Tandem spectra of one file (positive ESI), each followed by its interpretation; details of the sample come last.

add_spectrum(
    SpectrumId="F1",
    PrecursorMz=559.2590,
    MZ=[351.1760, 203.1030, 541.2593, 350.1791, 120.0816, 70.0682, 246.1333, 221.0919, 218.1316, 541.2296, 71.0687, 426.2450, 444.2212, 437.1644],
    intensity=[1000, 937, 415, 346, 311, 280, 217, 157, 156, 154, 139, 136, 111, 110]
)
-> Likely formula C27H35N5O8 ([M+H]+, ion C27H36N5O8+). What was isolated is the M+1 isotope of that ion. Retention 10.7 min.

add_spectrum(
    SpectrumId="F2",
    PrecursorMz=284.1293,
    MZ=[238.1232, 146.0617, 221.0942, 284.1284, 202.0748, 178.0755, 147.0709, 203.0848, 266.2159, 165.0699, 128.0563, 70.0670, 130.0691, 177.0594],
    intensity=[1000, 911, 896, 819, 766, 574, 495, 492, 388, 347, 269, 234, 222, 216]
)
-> Tentative composition C17H18NO3+. Some main peaks are unassigned, so the spectrum may be mixed. Retention 10.7 min.

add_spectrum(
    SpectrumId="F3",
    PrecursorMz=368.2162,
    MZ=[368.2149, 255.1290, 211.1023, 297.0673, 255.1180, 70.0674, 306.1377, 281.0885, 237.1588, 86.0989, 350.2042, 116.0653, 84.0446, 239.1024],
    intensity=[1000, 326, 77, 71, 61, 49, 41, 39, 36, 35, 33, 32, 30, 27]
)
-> Mass differences fit H2O to 350.2042. By mass alone: 84.0446 C4H6NO+. No formula scored well. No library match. Retention 10.7 min.

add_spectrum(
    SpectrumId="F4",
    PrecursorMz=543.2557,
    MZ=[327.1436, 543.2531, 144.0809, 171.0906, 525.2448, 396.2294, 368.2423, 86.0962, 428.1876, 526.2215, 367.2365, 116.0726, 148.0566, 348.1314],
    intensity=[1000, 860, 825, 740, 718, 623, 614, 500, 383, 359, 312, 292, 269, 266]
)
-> Mass differences fit H2O to 525.2448. By mass alone: 144.0809 C10H10N+, 86.0962 C5H12N+. No formula scored well. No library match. Retention 10.7 min.

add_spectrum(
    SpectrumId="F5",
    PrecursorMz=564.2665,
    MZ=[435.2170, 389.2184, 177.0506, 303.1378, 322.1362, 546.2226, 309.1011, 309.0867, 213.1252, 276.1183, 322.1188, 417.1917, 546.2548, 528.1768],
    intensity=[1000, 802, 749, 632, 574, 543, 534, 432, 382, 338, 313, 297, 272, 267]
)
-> Tentative composition C24H39N5NaO9+. Another ion of the same compound would help confirm this. Retention 10.7 min.
Peaks: 546.2548 C24H37N5NaO8+ (loss of H2O) | 213.1252 C13H18NaO+ | 177.0506 C5H9N2O5+

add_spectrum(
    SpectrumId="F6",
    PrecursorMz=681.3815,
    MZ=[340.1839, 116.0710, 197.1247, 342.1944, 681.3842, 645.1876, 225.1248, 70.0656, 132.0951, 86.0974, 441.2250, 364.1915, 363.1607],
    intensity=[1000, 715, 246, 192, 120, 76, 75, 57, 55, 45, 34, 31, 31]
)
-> By mass alone: 116.0710 C5H10NO2+, 70.0656 C4H8N+. No formula scored well. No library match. Retention 10.7 min.

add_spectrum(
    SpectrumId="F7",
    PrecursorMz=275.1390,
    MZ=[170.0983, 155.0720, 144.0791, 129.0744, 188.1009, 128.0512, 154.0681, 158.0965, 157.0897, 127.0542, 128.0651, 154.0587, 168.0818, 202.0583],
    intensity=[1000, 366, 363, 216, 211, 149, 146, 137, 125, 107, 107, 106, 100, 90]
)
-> Likely formula C15H18N2O3 ([M+H]+, ion C15H19N2O3+). Some main peaks are unassigned, so the spectrum may be mixed. Retention 10.7 min.

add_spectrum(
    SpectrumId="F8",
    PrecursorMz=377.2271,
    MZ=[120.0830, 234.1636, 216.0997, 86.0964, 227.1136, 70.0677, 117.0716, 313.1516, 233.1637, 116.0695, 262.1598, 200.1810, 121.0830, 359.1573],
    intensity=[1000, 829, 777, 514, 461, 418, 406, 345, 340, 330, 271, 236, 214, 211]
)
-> Tentative composition C20H30N3O4+. What was isolated is the M+1 isotope of that ion. Retention 10.7 min.

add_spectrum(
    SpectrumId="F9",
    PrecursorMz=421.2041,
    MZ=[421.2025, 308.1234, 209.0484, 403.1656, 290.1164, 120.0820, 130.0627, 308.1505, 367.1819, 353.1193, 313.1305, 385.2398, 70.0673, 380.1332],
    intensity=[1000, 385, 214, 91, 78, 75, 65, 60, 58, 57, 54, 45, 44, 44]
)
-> Tentative composition C18H30N4NaO6+. Another ion of the same compound would help confirm this. Retention 10.7 min.
Peaks: 421.2025 C18H30N4NaO6+ (precursor) | 367.1819 C16H28N2NaO6+ (loss of C2H2N2) | 308.1505 C16H22NO5+ (loss of C2H8N3NaO) | 130.0627 C7H9NNa+ | 120.0820 C8H10N+

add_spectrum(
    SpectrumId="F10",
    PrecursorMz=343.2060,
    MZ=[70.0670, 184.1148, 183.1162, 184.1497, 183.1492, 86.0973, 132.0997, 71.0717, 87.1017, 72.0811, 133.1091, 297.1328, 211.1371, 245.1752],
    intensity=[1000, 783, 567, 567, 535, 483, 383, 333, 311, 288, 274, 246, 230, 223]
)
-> By mass alone: 86.0973 C5H12N+, 72.0811 C4H10N+. No formula scored well. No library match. Retention 10.7 min.

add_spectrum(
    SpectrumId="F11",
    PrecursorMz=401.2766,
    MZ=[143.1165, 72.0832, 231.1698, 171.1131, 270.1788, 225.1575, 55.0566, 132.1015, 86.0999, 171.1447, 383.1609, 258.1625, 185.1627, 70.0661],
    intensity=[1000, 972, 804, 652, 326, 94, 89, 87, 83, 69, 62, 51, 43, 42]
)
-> Tentative composition C19H37N4O5+. This spectrum alone may not be enough to confirm it. Retention 10.8 min.

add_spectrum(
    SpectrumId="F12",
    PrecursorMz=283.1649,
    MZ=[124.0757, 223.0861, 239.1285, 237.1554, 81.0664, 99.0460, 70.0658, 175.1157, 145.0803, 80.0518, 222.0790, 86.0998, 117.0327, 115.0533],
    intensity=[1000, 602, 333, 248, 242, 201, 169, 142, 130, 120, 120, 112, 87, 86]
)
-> Tentative composition C14H23N2O4+. Retention 10.8 min.

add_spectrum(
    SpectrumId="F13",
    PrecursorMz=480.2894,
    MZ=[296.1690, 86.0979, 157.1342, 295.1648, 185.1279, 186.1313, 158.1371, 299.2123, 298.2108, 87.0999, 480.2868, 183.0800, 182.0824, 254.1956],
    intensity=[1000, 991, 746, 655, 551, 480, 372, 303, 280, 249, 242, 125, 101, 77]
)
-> Likely formula C24H38N4O6 ([M+H]+, ion C24H39N4O6+). What was isolated is the M+1 isotope of that ion. Retention 10.8 min.

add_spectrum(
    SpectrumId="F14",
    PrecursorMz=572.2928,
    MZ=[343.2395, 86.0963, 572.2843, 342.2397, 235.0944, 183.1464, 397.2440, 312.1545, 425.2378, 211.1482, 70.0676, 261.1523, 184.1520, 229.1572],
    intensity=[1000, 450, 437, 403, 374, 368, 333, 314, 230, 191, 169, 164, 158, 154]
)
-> Tentative composition C25H42N5O10+. Retention 10.8 min.
Ranked candidates for C25H41N5O10 [M+H]+: CC(C)CC(NC(=O)C(CC(C)C)NC(=O)C1CCCN1C(=O)C(CC(=O)O)NC(=O)C(N)CC(=O)O)C(=O)O 9% | CCC(C)C(NC(=O)C1CCCN1)C(=O)NC(CC(C)C)C(=O)NC(CC(=O)O)C(=O)NC(CC(=O)O)C(=O)O 8% | CCC(C)C(NC(=O)C(CC(C)C)NC(=O)C1CCCN1C(=O)C(CC(=O)O)NC(=O)C(N)CC(=O)O)C(=O)O (in silico) 5% | other 78%
Peaks: 343.2395 C21H31N2O2+ | 342.2397 C17H32N3O4+ | 312.1545 C14H22N3O5+ | 261.1523 C19H19N+• | 235.0944 C11H13N3O3+• | 211.1482 C16H19+ | 86.0963 C5H12N+

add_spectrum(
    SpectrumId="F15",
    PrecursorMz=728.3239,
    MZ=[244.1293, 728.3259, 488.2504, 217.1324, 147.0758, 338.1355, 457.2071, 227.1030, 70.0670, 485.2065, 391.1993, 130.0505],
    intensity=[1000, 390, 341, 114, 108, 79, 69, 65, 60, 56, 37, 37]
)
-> By mass alone: 147.0758 C5H11N2O3+. Ranked ion formulas (unconfirmed): C34H46N7O11+, score 0.11. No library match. Retention 10.8 min.

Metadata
Source given for the study: vinegar
MS platform: Agilent 5977B,  TripleTOF5600
Sample: material: commercial vinegar
Project: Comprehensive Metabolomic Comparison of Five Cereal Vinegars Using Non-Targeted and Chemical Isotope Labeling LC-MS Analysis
